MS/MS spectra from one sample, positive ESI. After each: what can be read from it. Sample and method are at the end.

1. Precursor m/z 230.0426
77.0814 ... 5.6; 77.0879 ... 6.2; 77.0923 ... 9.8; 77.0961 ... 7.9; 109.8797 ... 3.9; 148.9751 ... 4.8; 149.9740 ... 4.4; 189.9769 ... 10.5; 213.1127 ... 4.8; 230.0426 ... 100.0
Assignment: Likely inorganic or metal-containing ion. This scan alone may not settle the call. Estimated probability 0.78. Observed at 231 s.

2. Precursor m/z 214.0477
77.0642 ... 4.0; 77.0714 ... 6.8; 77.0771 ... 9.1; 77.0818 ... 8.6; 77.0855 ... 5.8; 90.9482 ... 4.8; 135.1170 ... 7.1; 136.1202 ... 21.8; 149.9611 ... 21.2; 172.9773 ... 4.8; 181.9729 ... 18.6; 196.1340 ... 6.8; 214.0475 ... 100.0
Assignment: Fragments with one fitting formula: 77.0714 C2H9N2O+. Observed at 281 s.

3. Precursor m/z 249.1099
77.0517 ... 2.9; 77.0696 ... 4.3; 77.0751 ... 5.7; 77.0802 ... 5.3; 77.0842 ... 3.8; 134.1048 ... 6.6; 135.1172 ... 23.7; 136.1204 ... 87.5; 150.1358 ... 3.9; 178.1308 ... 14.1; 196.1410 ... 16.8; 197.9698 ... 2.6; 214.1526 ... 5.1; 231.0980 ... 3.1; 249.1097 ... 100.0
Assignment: Composition C12H18NaO4+; not identified further. Another ion of the same compound would help confirm this. Observed at 283 s.

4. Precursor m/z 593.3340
77.0680 ... 2.0; 77.0723 ... 2.2; 271.1447 ... 3.7; 285.1591 ... 7.4 C17H21N2O2+; 308.2179 ... 2.1; 308.2675 ... 2.4; 308.3010 ... 2.1; 343.1653 ... 39.4 C19H23N2O4+; 344.1730 ... 100.0 C19H24N2O4+•; 345.1731 ... 4.4; 468.2493 ... 14.2 C26H34N3O5+ (C7H11NO lost); 469.2572 ... 5.9; 593.3337 ... 54.0 C33H45N4O6+ (precursor)
Assignment: Ion C33H45N4O6+, likely [M+H]+ of C33H44N4O6; structure open. Likely class: Tetrapyrroles and derivatives. Estimated probability 0.74. Observed at 327 s.
Candidates for C33H44N4O6 [M+H]+, with the chance of each: CCC1=C(C)C(Cc2[nH]c(C=C3N=C(CC4NC(=O)C(C)C4CC)C(C)=C3CCC(=O)O)c(CCC(=O)O)c2C)NC1=O (in silico): 0.16; none of these: 0.84

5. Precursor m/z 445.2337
137.0597 ... 42.1 C8H9O2+; 179.0704 ... 16.0 C10H11O3+; 249.1601 ... 6.7 C14H21N2O2+ (C10H12O4 lost); 250.1438 ... 100.0 C14H20NO3+ (C10H13NO3 lost); 267.1703 ... 73.2 C14H23N2O3+ (C10H10O3 lost); 445.2330 ... 33.2 C24H33N2O6+ (precursor)
Assignment: Tentatively JBIR-94, COc1cc(CCC(=O)NCCCCNC(=O)CCc2ccc(O)c(OC)c2)ccc1O (C24H32N2O6, [M+H]+). Likely class: Phenols. Estimated probability 0.67. Observed at 336 s.
Candidates for C24H32N2O6 [M+H]+, with the chance of each: JBIR-94, COc1cc(CCC(=O)NCCCCNC(=O)CCc2ccc(O)c(OC)c2)ccc1O: 0.67; none of these: 0.33

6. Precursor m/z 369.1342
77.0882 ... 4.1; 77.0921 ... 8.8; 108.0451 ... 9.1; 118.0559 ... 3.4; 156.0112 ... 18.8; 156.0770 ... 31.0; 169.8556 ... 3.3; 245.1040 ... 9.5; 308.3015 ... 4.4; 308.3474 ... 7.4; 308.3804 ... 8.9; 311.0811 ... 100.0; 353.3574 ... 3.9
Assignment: Fragments with one fitting formula: 156.0770 C6H10N3O2+, 108.0451 C6H6NO+. Ranked ion formulas (unconfirmed): C14H21N6O4S+ (score 0.20, explains 63%). Observed at 364 s.

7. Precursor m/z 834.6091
81.0706 ... 2.2; 105.0705 ... 2.2; 135.1175 ... 3.1; 145.1017 ... 3.0; 147.1170 ... 4.6 C11H15+; 159.1172 ... 7.7 C12H15+; 161.1325 ... 5.0 C12H17+; 165.1282 ... 2.2; 173.1332 ... 3.7; 181.1225 ... 2.8; 185.1334 ... 2.0; 193.1230 ... 2.1; 195.1383 ... 2.5; 199.1484 ... 2.9; 207.1381 ... 2.9; 213.1646 ... 2.7; 255.2114 ... 2.1; 313.2175 ... 3.5; 319.2421 ... 5.5 C24H31+; 337.2528 ... 16.7 C24H33O+; 343.2620 ... 2.1; 355.2635 ... 100.0 C24H35O2+; 373.2741 ... 62.4 C24H37O3+; 391.2842 ... 7.7 C24H39O4+; 426.3217 ... 5.5 C24H44NO5+
Assignment: Best ion formula, uncertain: C48H84NO10+. Estimated probability 0.62. Observed at 409 s.

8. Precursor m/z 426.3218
77.0906 ... 2.8; 81.0707 ... 2.9; 95.0865 ... 4.1 C7H11+; 105.0706 ... 3.3; 107.0862 ... 4.5 C8H11+; 109.1019 ... 4.4 C8H13+; 119.0864 ... 3.2; 121.1014 ... 5.4 C9H13+; 131.0861 ... 3.1; 133.1018 ... 4.8 C10H13+; 135.1178 ... 4.0; 145.1012 ... 6.1 C11H13+; 147.1167 ... 7.3 C11H15+; 149.1333 ... 3.8; 159.1169 ... 13.7 C12H15+; 161.1325 ... 8.9 C12H17+; 173.1334 ... 5.0 C13H17+; 175.1488 ... 2.8; 185.1330 ... 4.0; 187.1486 ... 2.8; 199.1490 ... 4.6 C15H19+; 207.1391 ... 3.6; 213.1634 ... 6.7 C16H21+; 227.1803 ... 3.0; 241.1602 ... 2.8; 241.1950 ... 3.0; 245.1545 ... 2.8; 247.1710 ... 3.5; 308.3410 ... 3.5; 319.2427 ... 6.9; 337.2523 ... 27.3 C24H33O+ (H11NO4 lost); 343.2627 ... 3.4; 355.2632 ... 100.0 C24H35O2+ (H9NO3 lost); 373.2735 ... 40.2 C24H37O3+ (2 H2O + NH3 lost); 391.2829 ... 3.1; 426.3232 ... 4.9 C24H44NO5+ (precursor)
Assignment: [M+NH4]+ of C24H40O5, probably Muricholic acid, CC(CCC(=O)O)C1CCC2C3C(O)C(O)C4CC(O)CCC4(C)C3CCC12C. Likely class: Steroids and steroid derivatives. Estimated probability 0.72. Observed at 412 s.
Candidates for C24H40O5 [M+NH4]+, with the chance of each: Muricholic acid, CC(CCC(=O)O)C1CCC2C3C(O)C(O)C4CC(O)CCC4(C)C3CCC12C: 0.72; CC(CCC(=O)O)C1CCC2C3C(O)CC4CC(O)CCC4(C)C3C(O)CC12C: 0.05; none of these: 0.23

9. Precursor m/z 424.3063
77.0692 ... 2.5; 77.0750 ... 2.3; 77.0800 ... 2.6; 77.0838 ... 2.8; 95.0858 ... 3.9; 143.0857 ... 4.4 C11H11+; 145.1014 ... 5.3 C11H13+; 157.1013 ... 3.8; 183.1169 ... 3.5; 185.1330 ... 2.7; 199.1483 ... 4.6 C15H19+; 209.1327 ... 6.0 C16H17+; 225.1638 ... 4.8 C17H21+ (C7H21NO5 lost); 227.1429 ... 8.2 C16H19O+ (C8H23NO4 lost); 235.1475 ... 13.7; 241.1587 ... 2.3; 243.2111 ... 3.4; 245.1540 ... 13.3; 253.1584 ... 18.6; 259.1673 ... 2.2; 271.1693 ... 24.6; 285.1860 ... 4.2; 297.1846 ... 8.1; 307.2429 ... 2.4; 308.2166 ... 2.4; 308.2719 ... 5.1; 308.3164 ... 4.8; 308.3457 ... 3.4; 311.2013 ... 4.4 C21H27O2+ (C3H15NO3 lost); 317.2264 ... 19.3; 325.2549 ... 2.3; 335.2370 ... 50.2 C24H31O+ (H11NO4 lost); 353.2475 ... 100.0 C24H33O2+ (H9NO3 lost); 360.2530 ... 4.3 C22H34NO3+ (C2H8O2 lost); 371.2581 ... 40.5 C24H35O3+ (2 H2O + NH3 lost); 389.2689 ... 26.8 C24H37O4+ (H2O + NH3 lost)
Assignment: Tentatively 7-Ketodeoxycholic acid, CC(CCC(=O)O)C1CCC2C3C(=O)CC4CC(O)CCC4(C)C3CC(O)C12C (C24H38O5, [M+NH4]+). Likely class: Steroids and steroid derivatives. Estimated probability 0.65. Observed at 416 s.
Candidates for C24H38O5 [M+NH4]+, with the chance of each: 7-Ketodeoxycholic acid, CC(CCC(=O)O)C1CCC2C3C(=O)CC4CC(O)CCC4(C)C3CC(O)C12C: 0.65; none of these: 0.35

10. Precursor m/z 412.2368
77.0832 ... 6.1; 79.0549 ... 5.4 C6H7+; 81.0705 ... 23.6 C6H9+; 83.0861 ... 11.4 C6H11+; 93.0704 ... 12.0 C7H9+; 95.0860 ... 31.2 C7H11+; 97.1018 ... 34.7 C7H13+; 99.0807 ... 6.9 C6H11O+; 105.0704 ... 6.0 C8H9+; 107.0858 ... 10.5 C8H11+; 109.1017 ... 15.7 C8H13+; 119.0862 ... 5.1 C9H11+; 121.1017 ... 6.7 C9H13+; 123.1173 ... 9.0 C9H15+; 125.0964 ... 48.7 C8H13O+; 131.0853 ... 4.2 C10H11+; 135.0809 ... 5.1 C9H11O+; 135.1171 ... 9.7 C10H15+; 137.1327 ... 9.8 C10H17+; 147.1168 ... 7.6 C11H15+; 149.1328 ... 4.2 C11H17+; 151.1116 ... 8.1 C10H15O+; 153.0912 ... 6.9 C9H13O2+; 161.1327 ... 8.2 C12H17+; 171.1016 ... 27.6 C9H15O3+; 173.1325 ... 6.3 C13H17+; 189.1123 ... 62.0 C9H17O4+; 209.1540 ... 4.5 C13H21O2+; 241.1947 ... 12.7; 259.2059 ... 9.1; 277.2162 ... 100.0; 279.2318 ... 58.7; 295.2268 ... 22.6; 308.2503 ... 4.3; 308.3080 ... 7.0; 308.3447 ... 6.7
Assignment: Best ion formula, uncertain: C18H38NO7S+. Estimated probability 0.72. Observed at 431 s.

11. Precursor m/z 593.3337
124.0761 ... 10.1 C7H10NO+; 180.1020 ... 100.0 C10H14NO2+; 303.1704 ... 60.3 C17H23N2O3+; 343.1658 ... 8.5 C19H23N2O4+; 344.1738 ... 14.0 C19H24N2O4+•; 468.2508 ... 10.7 C26H34N3O5+ (C7H11NO lost); 593.3346 ... 4.3 C33H45N4O6+ (precursor)
Assignment: [M+H]+ of C33H44N4O6, probably Urobilinogen, CCC1=C(C)C(Cc2[nH]c(Cc3[nH]c(CC4NC(=O)C(C)=C4CC)c(C)c3CCC(=O)O)c(CCC(=O)O)c2C)NC1=O. Likely class: Tetrapyrroles and derivatives. Estimated probability 0.70. Observed at 442 s.
Candidates for C33H44N4O6 [M+H]+, with the chance of each: Urobilinogen, CCC1=C(C)C(Cc2[nH]c(Cc3[nH]c(CC4NC(=O)C(C)=C4CC)c(C)c3CCC(=O)O)c(CCC(=O)O)c2C)NC1=O: 0.70; CCC1=C(C)C(Cc2[nH]c(Cc3[nH]c(CC4NC(=O)C(CC)=C4C)c(C)c3CCC(=O)O)c(CCC(=O)O)c2C)NC1=O: 0.06; none of these: 0.24

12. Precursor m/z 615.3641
146.0602 ... 6.1 C9H8NO+; 162.0550 ... 74.2 C9H8NO2+; 190.0500 ... 31.4 C10H8NO3+; 208.0606 ... 100.0 C10H10NO4+; 245.1533 ... 2.1; 355.2631 ... 33.9 C24H35O2+
Assignment: Best ion formula, uncertain: C34H51N2O8+. Likely class: Steroids and steroid derivatives. Estimated probability 0.65. Observed at 450 s.

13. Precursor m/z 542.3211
81.0705 ... 3.3; 86.0971 ... 13.0 C5H12N+; 95.0861 ... 2.4; 104.1074 ... 100.0 C5H14NO+; 146.9819 ... 24.1 C2H5NaO4P+; 337.2743 ... 8.2 C21H37O3+; 353.3041 ... 4.0 C20H42NaO3+ (C6H8NO4P lost); 483.2484 ... 61.2 C23H41NaO7P+ (C3H9N lost); 542.3214 ... 20.4 C26H50NNaO7P+ (precursor)
Assignment: Ion C26H50NNaO7P+, likely [M+Na]+ of C26H50NO7P; structure open. Likely class: Glycerophospholipids. Estimated probability 0.94. Observed at 456 s.

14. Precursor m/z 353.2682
79.0549 ... 28.2 C6H7+; 81.0706 ... 56.0 C6H9+; 83.0864 ... 6.6 C6H11+; 91.0552 ... 11.2 C7H7+; 93.0704 ... 39.6 C7H9+; 95.0860 ... 51.5 C7H11+; 105.0706 ... 12.4 C8H9+; 107.0860 ... 39.5 C8H11+; 109.1017 ... 30.9 C8H13+; 117.0706 ... 8.1 C9H9+; 119.0863 ... 9.3 C9H11+; 121.1015 ... 34.8 C9H13+; 123.1176 ... 12.1 C9H15+; 131.0855 ... 15.8 C10H11+; 133.1015 ... 15.6 C10H13+; 135.1170 ... 38.0 C10H15+; 137.1332 ... 8.1 C10H17+; 145.1014 ... 22.1 C11H13+; 147.1174 ... 13.2 C11H15+; 149.1325 ... 30.5 C11H17+; 151.1488 ... 4.8 C11H19+; 159.1178 ... 12.2 C12H15+ (C9H22O4 lost); 161.1328 ... 16.7 C12H17+ (C9H20O4 lost); 163.1482 ... 25.6 C12H19+ (C9H18O4 lost); 173.1329 ... 24.7 C13H17+ (C8H20O4 lost); 175.1492 ... 5.2 C13H19+ (C8H18O4 lost); 177.1648 ... 9.6 C13H21+ (C8H16O4 lost); 187.1493 ... 11.8 C14H19+ (C7H18O4 lost); 201.1636 ... 5.4; 233.2278 ... 8.3 C17H29+ (C4H8O4 lost); 243.2109 ... 49.2 C18H27+ (C3H10O4 lost); 261.2216 ... 100.0 C18H29O+ (C3H8O3 lost); 261.2480 ... 5.8; 279.2340 ... 4.4; 335.2594 ... 10.1 C21H35O3+ (H2O lost); 353.2713 ... 9.8 C21H37O4+ (precursor)
Assignment: Tentatively the lipid MG 18:3 (C21H36O4, [M+H]+). Estimated probability 0.57. Observed at 458 s.

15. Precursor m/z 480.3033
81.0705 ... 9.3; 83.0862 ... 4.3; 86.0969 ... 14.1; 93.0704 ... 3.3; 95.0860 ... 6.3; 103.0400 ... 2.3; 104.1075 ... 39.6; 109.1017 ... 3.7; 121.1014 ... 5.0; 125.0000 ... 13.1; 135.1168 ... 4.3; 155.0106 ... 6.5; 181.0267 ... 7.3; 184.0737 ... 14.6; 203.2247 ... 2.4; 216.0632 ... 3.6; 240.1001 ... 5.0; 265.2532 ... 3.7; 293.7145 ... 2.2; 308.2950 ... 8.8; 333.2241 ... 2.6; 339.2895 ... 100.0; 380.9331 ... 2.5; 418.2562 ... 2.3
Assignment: Fragments with one fitting formula: 121.1014 C9H13+, 104.1075 C5H14NO+, 95.0860 C7H11+, 86.0969 C5H12N+, 81.0705 C6H9+. Commonly read as 104.1075 (choline), though other structures fit. Observed at 466 s.

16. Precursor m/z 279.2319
81.0706 ... 97.9 C6H9+ (C12H22O2 lost); 83.0862 ... 6.7 C6H11+ (C12H20O2 lost); 91.0551 ... 7.1 C7H7+ (C11H24O2 lost); 91.9465 ... 6.2; 95.0861 ... 100.0 C7H11+ (C11H20O2 lost); 105.0710 ... 6.8 C8H9+ (C10H22O2 lost); 107.0855 ... 11.2 C8H11+ (C10H20O2 lost); 109.1013 ... 35.1 C8H13+ (C10H18O2 lost); 119.0856 ... 7.9 C9H11+ (C9H20O2 lost); 121.1013 ... 11.5 C9H13+ (C9H18O2 lost); 123.1171 ... 26.8 C9H15+ (C9H16O2 lost); 135.1169 ... 10.6 C10H15+ (C8H16O2 lost); 137.1325 ... 15.8 C10H17+ (C8H14O2 lost); 147.0921 ... 7.3; 147.1160 ... 6.8; 149.0230 ... 30.2; 149.1338 ... 6.8 C11H17+ (C7H14O2 lost); 159.1172 ... 8.6; 167.0856 ... 14.1; 173.1329 ... 12.1; 187.1470 ... 9.5; 195.0808 ... 8.0; 219.0582 ... 6.0; 223.0754 ... 29.0; 233.0619 ... 6.6; 243.2125 ... 7.9 C18H27+ (2 H2O lost); 251.0713 ... 14.2; 261.2218 ... 19.2 C18H29O+ (H2O lost); 279.2318 ... 49.4 C18H31O2+ (precursor)
Assignment: Probably FA 18:3, C18H30O2, as [M+H]+. Estimated probability 0.79. Observed at 468 s.

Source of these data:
Species: Mus musculus
Instrument: Q Exactive
Extract: methanol-water (4:1)
Method: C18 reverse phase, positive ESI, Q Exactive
Health: healthy
Material: feces
Treatment: iron-deficient diet
Time: day 0
Data set: Mouse dietary study - iron supplementation and depletion
